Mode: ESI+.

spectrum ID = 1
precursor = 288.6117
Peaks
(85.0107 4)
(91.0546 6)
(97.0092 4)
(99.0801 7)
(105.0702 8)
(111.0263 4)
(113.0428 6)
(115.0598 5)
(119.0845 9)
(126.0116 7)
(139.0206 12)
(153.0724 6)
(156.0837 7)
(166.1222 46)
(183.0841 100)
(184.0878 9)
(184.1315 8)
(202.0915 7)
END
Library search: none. No confident formula. Elutes at 4.4 min.

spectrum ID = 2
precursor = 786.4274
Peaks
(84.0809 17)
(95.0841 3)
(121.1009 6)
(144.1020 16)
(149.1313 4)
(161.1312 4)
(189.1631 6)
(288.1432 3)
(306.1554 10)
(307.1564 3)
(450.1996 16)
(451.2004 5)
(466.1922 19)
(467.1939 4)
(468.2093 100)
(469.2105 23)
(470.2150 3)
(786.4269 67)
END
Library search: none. No confident formula. By mass alone: 144.1020 C7H14NO2+, 121.1009 C9H13+, 84.0809 C5H10N+. Commonly read as 84.0809 (lysine or pipecolate immonium), though other structures fit. Elutes at 4.8 min.

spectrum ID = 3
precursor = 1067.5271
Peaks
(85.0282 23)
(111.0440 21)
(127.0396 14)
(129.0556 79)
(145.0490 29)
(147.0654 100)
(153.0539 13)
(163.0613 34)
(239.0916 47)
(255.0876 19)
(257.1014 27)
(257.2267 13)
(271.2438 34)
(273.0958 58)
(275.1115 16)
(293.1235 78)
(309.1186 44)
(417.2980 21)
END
Likely Capsianoside ii, C=CC(C)(CCC=C(C)CCC=C(C)CCC=C(C)COC1OC(C)C(O)C(OC2OC(COC3OC(C)C(O)C(O)C3O)C(O)C(O)C2O)C1O)OC1OC(CO)C(O)C(O)C1OC1OC(CO)C(O)C(O)C1O or a close isomer (C50H84O25, [M+H-H2O]+). Likely class: Prenol lipids. Confidence 0.82. Elutes at 5.1 min.
Peak assignments: 309.1186 = C12H21O9+ | 293.1235 = C12H21O8+ | 275.1115 = C12H19O7+ | 273.0958 = C12H17O7+ | 257.2267 = C19H29+ | 257.1014 = C12H17O6+ | 239.0916 = C12H15O5+ | 153.0539 = C8H9O3+ | 147.0654 = C6H11O4+ | 145.0490 = C6H9O4+ | 127.0396 = C6H7O3+ | 111.0440 = C6H7O2+ | 85.0282 = C4H5O2+
Possible structures for C50H84O25 [M+H-H2O]+ (probability): 0.82 Capsianoside ii, C=CC(C)(CCC=C(C)CCC=C(C)CCC=C(C)COC1OC(C)C(O)C(OC2OC(COC3OC(C)C(O)C(O)C3O)C(O)C(O)C2O)C1O)OC1OC(CO)C(O)C(O)C1OC1OC(CO)C(O)C(O)C1O | 0.18 other

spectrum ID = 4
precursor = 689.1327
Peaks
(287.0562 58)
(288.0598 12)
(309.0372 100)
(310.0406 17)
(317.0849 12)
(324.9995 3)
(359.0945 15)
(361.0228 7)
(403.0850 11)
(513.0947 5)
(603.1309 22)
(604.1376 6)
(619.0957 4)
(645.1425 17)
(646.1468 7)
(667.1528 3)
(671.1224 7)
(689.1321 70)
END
[M+Na]+ of C29H30O18; a weak lead is Luteolin 7-O-(2-apiosyl-6-malonyl)-glucoside, O=C(O)CC(=O)OCC1OC(Oc2cc(O)c3c(=O)cc(-c4ccc(O)c(O)c4)oc3c2)C(OC2OCC(O)(CO)C2O)C(O)C1O or something close to it. Confidence 0.52. Elutes at 4.2 min.
Peak assignments: 689.1321 = C29H30NaO18+ precursor | 671.1224 = C29H28NaO17+ (loss of H2O) | 645.1425 = C28H30NaO16+ (loss of CO2) | 603.1309 = C26H28NaO15+ (loss of C3H2O3) | 403.0850 = C14H20NaO12+ | 361.0228 = C7H14NaO15+ | 359.0945 = C13H20NaO10+ | 317.0849 = C11H18NaO9+ | 309.0372 = C15H10NaO6+

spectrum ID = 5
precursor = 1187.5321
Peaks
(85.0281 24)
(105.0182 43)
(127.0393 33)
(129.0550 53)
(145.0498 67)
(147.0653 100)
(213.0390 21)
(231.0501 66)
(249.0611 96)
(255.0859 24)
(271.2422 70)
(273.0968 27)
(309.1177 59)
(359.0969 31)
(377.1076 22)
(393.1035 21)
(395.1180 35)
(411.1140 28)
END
Ion formula probably C53H87O29+. Another ion of the same compound would help confirm this. Confidence 0.66. Elutes at 4.9 min.
Peak assignments: 411.1140 = C15H23O13+ | 395.1180 = C15H23O12+ | 393.1035 = C15H21O12+ | 377.1076 = C15H21O11+ | 359.0969 = C15H19O10+ | 309.1177 = C12H21O9+ | 273.0968 = C12H17O7+ | 271.2422 = C20H31+ | 255.0859 = C12H15O6+ | 249.0611 = C9H13O8+ | 231.0501 = C9H11O7+ | 213.0390 = C9H9O6+ | 147.0653 = C6H11O4+ | 145.0498 = C6H9O4+ | 129.0550 = C6H9O3+ | 127.0393 = C6H7O3+ | 105.0182 = C3H5O4+ | 85.0281 = C4H5O2+

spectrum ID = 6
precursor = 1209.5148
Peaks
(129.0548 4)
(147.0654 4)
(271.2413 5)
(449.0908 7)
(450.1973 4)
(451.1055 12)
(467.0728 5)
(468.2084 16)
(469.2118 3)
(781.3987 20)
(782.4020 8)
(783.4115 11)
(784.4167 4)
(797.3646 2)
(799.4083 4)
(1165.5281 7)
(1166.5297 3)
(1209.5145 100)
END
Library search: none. No confident formula. By mass alone: 147.0654 C6H11O4+, 129.0548 C6H9O3+. Elutes at 4.9 min.

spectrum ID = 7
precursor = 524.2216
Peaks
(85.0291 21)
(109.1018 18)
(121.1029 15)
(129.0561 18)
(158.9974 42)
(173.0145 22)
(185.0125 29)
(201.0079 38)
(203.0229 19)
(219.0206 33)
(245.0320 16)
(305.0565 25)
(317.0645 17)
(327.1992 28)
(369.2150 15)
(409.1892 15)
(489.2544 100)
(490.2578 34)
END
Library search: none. No confident formula. By mass alone: 109.1018 C8H13+. Elutes at 5.3 min.

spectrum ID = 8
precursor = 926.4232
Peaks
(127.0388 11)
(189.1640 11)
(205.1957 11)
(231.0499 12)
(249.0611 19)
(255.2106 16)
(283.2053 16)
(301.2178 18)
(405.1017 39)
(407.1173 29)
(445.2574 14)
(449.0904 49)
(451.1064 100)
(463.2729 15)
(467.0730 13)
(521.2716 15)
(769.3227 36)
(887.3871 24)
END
Ion formula probably C41H68NO22+. Confidence 0.54. Elutes at 4.8 min.
Peak assignments: 463.2729 = C29H37NO4+• | 451.1064 = C17H23O14+ | 449.0904 = C27H15NO6+• | 445.2574 = C26H37O6+ | 407.1173 = C16H23O12+ | 405.1017 = C16H21O12+ | 283.2053 = C20H27O+ | 255.2106 = C19H27+ | 249.0611 = C9H13O8+ | 231.0499 = C9H11O7+ | 205.1957 = C15H25+ | 189.1640 = C14H21+ | 127.0388 = C6H7O3+

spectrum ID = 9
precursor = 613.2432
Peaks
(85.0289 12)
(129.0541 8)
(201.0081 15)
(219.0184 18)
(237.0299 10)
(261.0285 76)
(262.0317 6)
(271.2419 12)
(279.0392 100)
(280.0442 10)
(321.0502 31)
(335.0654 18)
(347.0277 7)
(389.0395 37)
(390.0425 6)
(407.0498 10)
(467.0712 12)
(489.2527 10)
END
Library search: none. No confident formula. By mass alone: 85.0289 C4H5O2+. Elutes at 4.9 min.

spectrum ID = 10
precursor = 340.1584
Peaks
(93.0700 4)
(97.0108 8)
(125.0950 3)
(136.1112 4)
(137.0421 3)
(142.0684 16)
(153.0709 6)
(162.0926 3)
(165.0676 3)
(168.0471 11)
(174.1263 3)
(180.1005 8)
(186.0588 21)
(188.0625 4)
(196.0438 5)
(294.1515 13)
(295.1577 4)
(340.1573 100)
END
Likely formula C17H25NO4S ([M+H]+, ion C17H26NO4S+). Confidence 0.76. Elutes at 4.4 min.
Peak assignments: 340.1573 = C17H26NO4S+ precursor | 294.1515 = C16H24NO2S+ (loss of CH2O2) | 186.0588 = C8H12NO2S+ | 168.0471 = C8H10NOS+ | 142.0684 = C7H12NS+ | 137.0421 = C8H9S+ | 136.1112 = C9H14N+ | 97.0108 = C5H5S+ | 93.0700 = C7H9+

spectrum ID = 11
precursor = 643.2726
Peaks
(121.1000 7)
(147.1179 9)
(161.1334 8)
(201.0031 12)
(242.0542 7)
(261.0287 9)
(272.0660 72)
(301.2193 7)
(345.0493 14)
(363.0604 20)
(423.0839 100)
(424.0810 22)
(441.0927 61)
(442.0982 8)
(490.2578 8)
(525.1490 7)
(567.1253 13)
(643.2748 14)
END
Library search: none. No confident formula. Elutes at 5.0 min.

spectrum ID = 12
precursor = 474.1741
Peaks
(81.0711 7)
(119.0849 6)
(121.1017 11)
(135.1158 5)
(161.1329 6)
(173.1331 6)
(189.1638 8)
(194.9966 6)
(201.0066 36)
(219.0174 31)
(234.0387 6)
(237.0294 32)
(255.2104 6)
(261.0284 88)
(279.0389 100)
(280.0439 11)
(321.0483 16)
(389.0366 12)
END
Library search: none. No confident formula. By mass alone: 173.1331 C13H17+, 161.1329 C12H17+, 121.1017 C9H13+, 119.0849 C9H11+. Elutes at 4.8 min.

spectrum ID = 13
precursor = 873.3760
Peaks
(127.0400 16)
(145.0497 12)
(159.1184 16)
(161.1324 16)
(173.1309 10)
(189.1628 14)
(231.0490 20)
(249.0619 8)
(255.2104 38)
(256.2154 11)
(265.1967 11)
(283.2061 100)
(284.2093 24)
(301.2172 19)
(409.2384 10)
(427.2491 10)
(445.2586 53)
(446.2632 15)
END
Ion formula probably C41H61O20+. Confidence 0.54. Elutes at 4.8 min.
Peak assignments: 445.2586 = C26H37O6+ | 427.2491 = C26H35O5+ | 409.2384 = C26H33O4+ | 301.2172 = C20H29O2+ | 283.2061 = C20H27O+ | 255.2104 = C19H27+ | 231.0490 = C9H11O7+ | 189.1628 = C14H21+ | 161.1324 = C12H17+ | 145.0497 = C6H9O4+

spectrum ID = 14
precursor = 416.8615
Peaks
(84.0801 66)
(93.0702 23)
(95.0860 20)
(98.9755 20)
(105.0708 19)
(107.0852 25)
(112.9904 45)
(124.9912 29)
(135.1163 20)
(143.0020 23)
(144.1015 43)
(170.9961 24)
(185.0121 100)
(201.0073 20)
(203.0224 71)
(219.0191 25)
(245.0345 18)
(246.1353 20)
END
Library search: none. No confident formula. By mass alone: 135.1163 C10H15+, 107.0852 C8H11+, 95.0860 C7H11+, 93.0702 C7H9+, 84.0801 C5H10N+. Commonly read as 84.0801 (lysine or pipecolate immonium), though other structures fit. Elutes at 4.9 min.

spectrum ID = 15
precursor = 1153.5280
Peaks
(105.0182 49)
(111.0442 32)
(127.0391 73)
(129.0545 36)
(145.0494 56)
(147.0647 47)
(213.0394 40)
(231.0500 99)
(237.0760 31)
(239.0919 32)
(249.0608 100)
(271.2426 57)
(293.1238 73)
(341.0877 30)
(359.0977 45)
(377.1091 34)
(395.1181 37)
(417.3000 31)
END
Ion formula probably C53H85O27+. Likely class: Prenol lipids. Confidence 0.88. Elutes at 5.1 min.
Peak assignments: 417.3000 = C26H41O4+ | 395.1181 = C15H23O12+ | 377.1091 = C15H21O11+ | 359.0977 = C15H19O10+ | 341.0877 = C15H17O9+ | 293.1238 = C12H21O8+ | 271.2426 = C20H31+ | 249.0608 = C9H13O8+ | 239.0919 = C12H15O5+ | 237.0760 = C12H13O5+ | 231.0500 = C9H11O7+ | 213.0394 = C9H9O6+ | 147.0647 = C6H11O4+ | 145.0494 = C6H9O4+ | 129.0545 = C6H9O3+ | 127.0391 = C6H7O3+ | 111.0442 = C6H7O2+ | 105.0182 = C3H5O4+

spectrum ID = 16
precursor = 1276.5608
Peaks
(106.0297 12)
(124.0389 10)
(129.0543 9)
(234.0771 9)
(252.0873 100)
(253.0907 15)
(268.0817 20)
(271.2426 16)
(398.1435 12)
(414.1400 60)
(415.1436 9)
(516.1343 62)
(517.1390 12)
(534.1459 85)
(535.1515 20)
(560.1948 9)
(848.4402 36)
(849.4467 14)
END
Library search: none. No confident formula. By mass alone: 129.0543 C6H9O3+, 124.0389 C6H6NO2+. Elutes at 5.3 min.

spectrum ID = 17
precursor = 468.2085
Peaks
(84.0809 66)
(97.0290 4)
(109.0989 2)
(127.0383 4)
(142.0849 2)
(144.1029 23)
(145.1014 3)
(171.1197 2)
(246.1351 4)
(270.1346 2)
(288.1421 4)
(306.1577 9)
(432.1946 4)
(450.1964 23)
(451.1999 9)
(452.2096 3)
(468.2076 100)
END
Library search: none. No confident formula. Losses from the precursor: H2O to 450.1964, C12H20O10 to 144.1029. By mass alone: 145.1014 C11H13+, 97.0290 C5H5O2+, 84.0809 C5H10N+. Commonly read as 84.0809 (lysine or pipecolate immonium), though other structures fit. Elutes at 4.9 min.

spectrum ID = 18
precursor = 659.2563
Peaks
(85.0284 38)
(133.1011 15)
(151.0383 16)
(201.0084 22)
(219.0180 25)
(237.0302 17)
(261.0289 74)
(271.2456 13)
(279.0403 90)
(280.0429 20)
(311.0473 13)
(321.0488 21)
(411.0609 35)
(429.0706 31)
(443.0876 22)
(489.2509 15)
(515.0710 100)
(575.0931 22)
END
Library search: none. No confident formula. By mass alone: 133.1011 C10H13+, 85.0284 C4H5O2+. Elutes at 5.2 min.

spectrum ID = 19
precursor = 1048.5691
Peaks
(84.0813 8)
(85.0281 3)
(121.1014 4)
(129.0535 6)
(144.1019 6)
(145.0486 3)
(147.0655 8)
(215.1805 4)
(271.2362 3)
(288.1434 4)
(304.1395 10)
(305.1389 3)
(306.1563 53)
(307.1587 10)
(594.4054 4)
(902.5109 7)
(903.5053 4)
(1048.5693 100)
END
Ion formula probably C51H86NO21+. Elutes at 5.1 min.

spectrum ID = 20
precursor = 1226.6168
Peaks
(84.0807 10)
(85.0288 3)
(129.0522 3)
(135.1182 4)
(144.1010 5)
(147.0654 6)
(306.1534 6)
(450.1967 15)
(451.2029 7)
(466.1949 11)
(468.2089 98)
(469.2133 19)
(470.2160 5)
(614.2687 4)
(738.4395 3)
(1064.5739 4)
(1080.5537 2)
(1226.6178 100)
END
Ion formula probably C57H96NO27+. Another ion of the same compound would help confirm this. Confidence 0.85. Elutes at 4.7 min.
Peak assignments: 1226.6178 = C57H96NO27+ precursor | 468.2089 = C19H34NO12+ | 450.1967 = C19H32NO11+ | 147.0654 = C6H11O4+

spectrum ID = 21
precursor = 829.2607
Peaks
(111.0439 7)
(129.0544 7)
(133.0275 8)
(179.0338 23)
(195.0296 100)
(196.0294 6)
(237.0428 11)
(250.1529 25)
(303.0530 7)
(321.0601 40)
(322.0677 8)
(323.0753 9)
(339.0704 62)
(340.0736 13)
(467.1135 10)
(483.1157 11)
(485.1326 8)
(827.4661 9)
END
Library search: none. No confident formula. By mass alone: 129.0544 C6H9O3+, 111.0439 C6H7O2+. Elutes at 5.2 min.

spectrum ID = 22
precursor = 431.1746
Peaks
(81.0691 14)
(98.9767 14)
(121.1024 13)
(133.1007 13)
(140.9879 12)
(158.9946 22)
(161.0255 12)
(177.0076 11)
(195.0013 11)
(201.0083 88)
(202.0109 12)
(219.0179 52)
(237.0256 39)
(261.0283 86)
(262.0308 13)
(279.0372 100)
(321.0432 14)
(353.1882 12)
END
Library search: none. No confident formula. By mass alone: 133.1007 C10H13+. Elutes at 4.7 min.

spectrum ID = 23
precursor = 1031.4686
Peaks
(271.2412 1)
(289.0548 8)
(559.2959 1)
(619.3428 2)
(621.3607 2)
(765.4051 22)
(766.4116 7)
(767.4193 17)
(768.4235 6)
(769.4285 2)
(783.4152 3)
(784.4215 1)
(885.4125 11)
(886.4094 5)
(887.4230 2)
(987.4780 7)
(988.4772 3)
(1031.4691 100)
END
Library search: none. No confident formula. Losses from the precursor: CO2 to 987.4780, C6H10O4 to 885.4125. Elutes at 5.3 min.

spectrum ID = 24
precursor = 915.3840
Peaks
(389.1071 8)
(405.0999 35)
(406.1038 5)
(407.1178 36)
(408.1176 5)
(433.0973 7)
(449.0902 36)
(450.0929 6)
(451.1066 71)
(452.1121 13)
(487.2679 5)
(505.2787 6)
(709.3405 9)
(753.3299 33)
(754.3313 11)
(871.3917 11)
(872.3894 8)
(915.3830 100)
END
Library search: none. No confident formula. Losses from the precursor: CO2 to 871.3917, C6H10O5 to 753.3299. Elutes at 5.2 min.

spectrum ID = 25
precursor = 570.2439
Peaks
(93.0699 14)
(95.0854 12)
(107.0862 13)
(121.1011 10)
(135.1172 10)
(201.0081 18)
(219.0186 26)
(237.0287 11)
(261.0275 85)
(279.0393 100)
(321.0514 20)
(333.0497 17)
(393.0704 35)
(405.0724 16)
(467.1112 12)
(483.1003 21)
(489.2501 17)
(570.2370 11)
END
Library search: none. No confident formula. By mass alone: 135.1172 C10H15+, 121.1011 C9H13+, 95.0854 C7H11+, 93.0699 C7H9+. Elutes at 4.8 min.

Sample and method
Source given for the study: food metagenome
MS platform: maXis
Preparation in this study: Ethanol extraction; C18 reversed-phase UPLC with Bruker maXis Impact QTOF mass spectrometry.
This injection: extract: ethanol; material: food; method: C18 RP-UPLC, Bruker maXis Impact QTOF
Study: ONR - Human Diet - QTOF
